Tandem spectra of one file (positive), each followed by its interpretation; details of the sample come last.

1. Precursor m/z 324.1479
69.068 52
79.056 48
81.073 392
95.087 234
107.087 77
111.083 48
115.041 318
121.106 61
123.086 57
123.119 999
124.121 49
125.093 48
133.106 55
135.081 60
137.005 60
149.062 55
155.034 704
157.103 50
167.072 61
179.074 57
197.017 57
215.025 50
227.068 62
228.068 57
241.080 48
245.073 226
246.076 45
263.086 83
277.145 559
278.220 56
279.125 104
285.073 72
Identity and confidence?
Mass differences fit CH3NO to 279.125. Low-mass fragments fit 107.087 C8H11+, 95.087 C7H11+, 69.068 C5H9+. Eluted at 5.8 min.

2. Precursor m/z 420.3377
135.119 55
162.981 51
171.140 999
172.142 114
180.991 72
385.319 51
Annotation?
Ion formula probably C22H46NO6+. This scan alone may not settle the call. Eluted at 8.3 min.
Possible structures for C22H42O6 [M+NH4]+ (probability): Triethylene glycol bis(2-ethylhexanoate), CCCCC(CC)C(=O)OCCOCCOCCOC(=O)C(CC)CCCC, p=41%; none of these, p=59%

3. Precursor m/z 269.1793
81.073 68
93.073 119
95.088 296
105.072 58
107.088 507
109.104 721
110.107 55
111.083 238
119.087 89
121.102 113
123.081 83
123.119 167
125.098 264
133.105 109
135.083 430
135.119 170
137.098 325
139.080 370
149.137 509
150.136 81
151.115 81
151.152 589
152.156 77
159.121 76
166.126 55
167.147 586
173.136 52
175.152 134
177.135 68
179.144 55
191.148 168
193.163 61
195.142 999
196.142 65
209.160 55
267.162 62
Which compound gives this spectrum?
Low-mass fragments fit 137.098 C9H13O+, 125.098 C8H13O+, 123.119 C9H15+, 121.102 C9H13+, 107.088 C8H11+, 95.088 C7H11+. Eluted at 5.9 min.

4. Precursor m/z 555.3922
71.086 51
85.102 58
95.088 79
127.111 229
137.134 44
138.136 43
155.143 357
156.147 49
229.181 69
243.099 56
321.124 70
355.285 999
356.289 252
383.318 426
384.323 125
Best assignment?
Low-mass fragments fit 85.102 C6H13+, 71.086 C5H11+. Formula candidates: C31H55O8+ 0.22. Eluted at 10.7 min.

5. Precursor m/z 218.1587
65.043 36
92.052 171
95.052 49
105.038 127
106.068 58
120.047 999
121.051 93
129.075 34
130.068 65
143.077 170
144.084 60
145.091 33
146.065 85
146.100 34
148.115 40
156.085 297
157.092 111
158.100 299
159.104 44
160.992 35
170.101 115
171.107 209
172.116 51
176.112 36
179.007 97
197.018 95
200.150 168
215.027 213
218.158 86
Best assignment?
Mass differences fit H2O to 200.150. Formula candidates: C11H24NOS+ 0.52. If right, neutral C11H23NOS, [M+H]+. Eluted at 5.7 min.

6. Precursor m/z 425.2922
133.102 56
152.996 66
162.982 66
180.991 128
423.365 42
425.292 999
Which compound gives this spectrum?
Ion formula probably C22H42NaO6+. Another ion of the same compound would help confirm this. Eluted at 8.3 min.

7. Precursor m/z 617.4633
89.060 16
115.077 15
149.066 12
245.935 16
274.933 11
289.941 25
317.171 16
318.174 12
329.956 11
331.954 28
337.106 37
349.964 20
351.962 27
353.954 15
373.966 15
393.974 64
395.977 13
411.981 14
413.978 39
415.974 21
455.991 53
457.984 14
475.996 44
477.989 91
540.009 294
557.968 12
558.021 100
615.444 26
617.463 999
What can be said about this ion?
Low-mass fragments fit 115.077 C6H11O2+, 89.060 C4H9O2+. Eluted at 8.8 min.

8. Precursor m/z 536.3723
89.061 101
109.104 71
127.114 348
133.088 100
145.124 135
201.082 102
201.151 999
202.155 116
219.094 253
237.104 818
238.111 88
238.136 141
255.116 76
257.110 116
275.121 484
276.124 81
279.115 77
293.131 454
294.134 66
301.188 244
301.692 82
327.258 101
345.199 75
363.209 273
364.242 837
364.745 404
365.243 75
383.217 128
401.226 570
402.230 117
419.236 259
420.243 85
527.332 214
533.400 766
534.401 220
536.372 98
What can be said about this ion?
Low-mass fragments fit 145.124 C8H17O2+, 127.114 C8H15O+, 89.061 C4H9O2+. Eluted at 7.8 min.

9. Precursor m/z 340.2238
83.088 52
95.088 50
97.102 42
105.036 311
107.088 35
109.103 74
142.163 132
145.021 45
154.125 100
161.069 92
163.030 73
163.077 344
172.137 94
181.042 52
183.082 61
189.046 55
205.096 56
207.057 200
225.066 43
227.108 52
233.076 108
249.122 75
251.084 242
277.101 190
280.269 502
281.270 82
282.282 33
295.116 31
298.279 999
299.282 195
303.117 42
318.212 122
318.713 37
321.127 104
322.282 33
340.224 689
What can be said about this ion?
Low-mass fragments fit 109.103 C8H13+, 83.088 C6H11+. Eluted at 7.5 min.

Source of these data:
Organism or sample type: Homo sapiens
Acquired on: maXis
Preparation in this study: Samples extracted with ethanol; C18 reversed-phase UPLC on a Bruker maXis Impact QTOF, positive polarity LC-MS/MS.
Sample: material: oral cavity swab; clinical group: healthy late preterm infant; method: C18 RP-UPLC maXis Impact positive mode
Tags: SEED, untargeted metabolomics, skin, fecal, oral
